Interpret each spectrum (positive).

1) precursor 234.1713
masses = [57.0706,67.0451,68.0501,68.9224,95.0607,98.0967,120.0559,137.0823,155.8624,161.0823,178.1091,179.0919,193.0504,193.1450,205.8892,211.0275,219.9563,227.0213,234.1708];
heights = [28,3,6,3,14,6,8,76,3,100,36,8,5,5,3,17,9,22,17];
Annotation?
C12H20N5+; most likely C12H19N5 as [M+H]+. No structure assigned. RT 15.7 min.
Peaks: 57.0706: C4H9+; 68.0501: C4H6N+; 95.0607: C5H7N2+; 98.0967: C6H12N+; 120.0559: C6H6N3+; 137.0823: C6H9N4+; 161.0823: C8H9N4+; 178.1091: C8H12N5+; 193.1450: C10H17N4+; 234.1708: C12H20N5+ precursor

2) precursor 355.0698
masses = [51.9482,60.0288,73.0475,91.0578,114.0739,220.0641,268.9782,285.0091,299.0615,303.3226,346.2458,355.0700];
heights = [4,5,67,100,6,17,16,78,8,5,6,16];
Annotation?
Reads as siloxane background ion. RT 15.7 min.

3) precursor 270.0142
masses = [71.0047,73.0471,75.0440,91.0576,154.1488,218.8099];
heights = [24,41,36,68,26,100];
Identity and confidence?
Reads as siloxane background ion. This scan alone may not settle the call. RT 15.7 min.

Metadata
Source given for the study: environmental samples
Mass spectrometer: Q Exactive HF
Preparation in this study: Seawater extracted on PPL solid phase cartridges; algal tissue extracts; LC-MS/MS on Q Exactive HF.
Run details: water position: Benthos; setting: kelp forest site 2; extract: PPL solid phase extraction; material: seawater dissolved organic matter
Study: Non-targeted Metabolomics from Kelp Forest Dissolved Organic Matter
